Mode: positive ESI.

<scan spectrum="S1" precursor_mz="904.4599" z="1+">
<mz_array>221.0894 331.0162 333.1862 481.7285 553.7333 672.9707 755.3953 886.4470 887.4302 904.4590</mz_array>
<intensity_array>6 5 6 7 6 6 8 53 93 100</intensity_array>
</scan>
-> C42H66N9O11S+; most likely C42H65N9O11S as [M+H]+. No structure assigned. A better scan would help confirm this. Estimated probability 0.70. Eluted at 2.6 min.
Assigned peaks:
  904.4590 C42H66N9O11S+ precursor
  887.4302 C42H63N8O11S+ loss of NH3
  886.4470 C42H64N9O10S+ loss of H2O

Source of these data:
Organisms in the study include: Pseudomonas, Bacillus
Mass spectrometer: Q Exactive
Sample: medium: LB agar; time: 96 h
Project: Pseud Bac timecourse 2
